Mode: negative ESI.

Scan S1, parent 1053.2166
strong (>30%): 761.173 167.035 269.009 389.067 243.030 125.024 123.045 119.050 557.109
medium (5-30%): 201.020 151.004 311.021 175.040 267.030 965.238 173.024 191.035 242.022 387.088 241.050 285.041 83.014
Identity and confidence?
By mass alone: 125.024 C6H5O3-, 123.045 C7H7O2-, 83.014 C4H3O2-. CE 27.5.

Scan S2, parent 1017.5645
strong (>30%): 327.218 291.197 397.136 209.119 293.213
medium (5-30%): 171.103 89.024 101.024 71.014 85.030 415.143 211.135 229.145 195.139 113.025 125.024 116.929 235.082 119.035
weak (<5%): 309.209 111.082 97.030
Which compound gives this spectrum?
By mass alone: 171.103 C9H15O3-, 125.024 C6H5O3-, 119.035 C4H7O4-, 113.025 C5H5O3-, 101.024 C4H5O3-, 89.024 C3H5O3-, 85.030 C4H5O2-, 71.014 C3H3O2-. Commonly read as 89.024 (lactate), though other structures fit. CE 27.5.

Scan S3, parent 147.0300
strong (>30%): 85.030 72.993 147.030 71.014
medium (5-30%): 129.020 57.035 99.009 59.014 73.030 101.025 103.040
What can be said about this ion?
Tentative composition C5H7O5-. The call may need more than this one scan. CE 27.5.
Peak formulas, by exact mass: 147.030 C5H7O5- precursor | 129.020 C5H5O4- (loss of H2O) | 103.040 C4H7O3- (loss of CO2) | 101.025 C4H5O3- (loss of CH2O2) | 99.009 C4H3O3- (loss of CH4O2) | 85.030 C4H5O2- (loss of CH2O3) | 73.030 C3H5O2- (loss of C2H2O3) | 72.993 C2HO3- (loss of C3H6O2) | 71.014 C3H3O2- (loss of C2H4O3) | 59.014 C2H3O2- (loss of C3H4O3) | 57.035 C3H5O- (loss of C2H2O4)

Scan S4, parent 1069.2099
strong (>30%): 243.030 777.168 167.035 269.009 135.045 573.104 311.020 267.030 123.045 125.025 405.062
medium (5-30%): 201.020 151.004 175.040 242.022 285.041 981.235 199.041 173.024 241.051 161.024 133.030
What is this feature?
By mass alone: 125.025 C6H5O3-, 123.045 C7H7O2-. CE 27.5.

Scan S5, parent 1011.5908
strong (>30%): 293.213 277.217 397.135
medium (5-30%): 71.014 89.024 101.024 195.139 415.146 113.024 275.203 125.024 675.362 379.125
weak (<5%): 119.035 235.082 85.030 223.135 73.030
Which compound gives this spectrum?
By mass alone: 125.024 C6H5O3-, 113.024 C5H5O3-, 101.024 C4H5O3-, 89.024 C3H5O3-, 71.014 C3H3O2-. Commonly read as 89.024 (lactate), though other structures fit. CE 27.5.

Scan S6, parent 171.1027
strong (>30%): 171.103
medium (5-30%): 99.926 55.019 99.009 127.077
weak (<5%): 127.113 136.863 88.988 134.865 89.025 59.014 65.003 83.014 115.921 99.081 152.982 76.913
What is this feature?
The ion is C9H15O3-. CE 27.5.

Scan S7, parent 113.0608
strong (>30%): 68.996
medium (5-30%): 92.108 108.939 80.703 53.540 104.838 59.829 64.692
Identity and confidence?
The ion is C6H9O2-. Some main peaks are unassigned, so the spectrum may be mixed. CE 27.5.

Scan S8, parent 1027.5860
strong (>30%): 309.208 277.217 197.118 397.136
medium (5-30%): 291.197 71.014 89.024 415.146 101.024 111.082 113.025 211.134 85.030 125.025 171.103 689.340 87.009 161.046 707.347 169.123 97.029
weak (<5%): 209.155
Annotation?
By mass alone: 171.103 C9H15O3-, 161.046 C6H9O5-, 125.025 C6H5O3-, 113.025 C5H5O3-, 111.082 C7H11O-, 101.024 C4H5O3-, 97.029 C5H5O2-, 89.024 C3H5O3-, 87.009 C3H3O3-, 85.030 C4H5O2-, 71.014 C3H3O2-. Commonly read as 89.024 (lactate), though other structures fit. CE 27.5.

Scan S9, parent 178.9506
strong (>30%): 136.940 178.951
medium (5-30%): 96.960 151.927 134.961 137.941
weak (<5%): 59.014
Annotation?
Reads as inorganic or metal-containing ion. CE 27.5.

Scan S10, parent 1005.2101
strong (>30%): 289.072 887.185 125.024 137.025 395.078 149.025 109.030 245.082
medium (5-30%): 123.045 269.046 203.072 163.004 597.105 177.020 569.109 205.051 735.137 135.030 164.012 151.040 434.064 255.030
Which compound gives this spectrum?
By mass alone: 125.024 C6H5O3-, 123.045 C7H7O2-, 109.030 C6H5O2-. CE 27.5.

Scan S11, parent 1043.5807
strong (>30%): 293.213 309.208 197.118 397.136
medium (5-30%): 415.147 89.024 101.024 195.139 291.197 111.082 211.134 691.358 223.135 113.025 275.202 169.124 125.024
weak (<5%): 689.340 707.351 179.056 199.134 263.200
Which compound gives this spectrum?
By mass alone: 169.124 C10H17O2-, 125.024 C6H5O3-, 113.025 C5H5O3-, 111.082 C7H11O-, 101.024 C4H5O3-, 89.024 C3H5O3-. Commonly read as 89.024 (lactate), though other structures fit. CE 27.5.

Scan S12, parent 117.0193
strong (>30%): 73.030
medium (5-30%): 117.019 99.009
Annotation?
Likely Succinic acid, O=C(O)CCC(=O)O (C4H6O4, [M-H]-). CE 27.5.
Peak formulas, by exact mass: 117.019 C4H5O4- precursor | 99.009 C4H3O3- (loss of H2O) | 73.030 C3H5O2- (loss of CO2)
Candidates for C4H6O4 [M-H]-, with the chance of each: Succinic acid, O=C(O)CCC(=O)O (73%) | other (27%)

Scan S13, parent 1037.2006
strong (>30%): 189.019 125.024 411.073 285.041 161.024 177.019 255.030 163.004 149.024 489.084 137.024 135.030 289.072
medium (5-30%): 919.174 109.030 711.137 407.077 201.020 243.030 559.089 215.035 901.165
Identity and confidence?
By mass alone: 125.024 C6H5O3-, 109.030 C6H5O2-. CE 27.5.

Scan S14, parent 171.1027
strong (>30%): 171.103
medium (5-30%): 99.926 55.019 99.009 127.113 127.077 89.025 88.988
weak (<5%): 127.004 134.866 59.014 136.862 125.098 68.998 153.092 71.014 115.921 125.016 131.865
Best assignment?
The ion is C9H15O3-. CE 27.5.
Peak formulas, by exact mass: 171.103 C9H15O3- precursor | 153.092 C9H13O2- (loss of H2O) | 127.113 C8H15O- (loss of CO2) | 127.077 C7H11O2- (loss of C2H4O) | 125.098 C8H13O- (loss of CH2O2) | 99.009 C4H3O3- (loss of C5H12) | 89.025 C3H5O3- (loss of C6H10) | 71.014 C3H3O2- (loss of C6H12O) | 68.998 C3HO2- (loss of C6H14O) | 59.014 C2H3O2- (loss of C7H12O) | 55.019 C3H3O- (loss of C6H12O2)

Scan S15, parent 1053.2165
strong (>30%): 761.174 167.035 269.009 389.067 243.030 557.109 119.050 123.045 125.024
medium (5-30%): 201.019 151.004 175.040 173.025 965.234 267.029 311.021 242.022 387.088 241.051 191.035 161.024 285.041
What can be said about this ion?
By mass alone: 125.024 C6H5O3-, 123.045 C7H7O2-. CE 27.5.

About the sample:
Organism listed for the study: Alsophila spinulosa
Mass spectrometer: Q Exactive
Study: Reference metabolome of Alsophila spinulosa, several tissues, redundant spectra removed
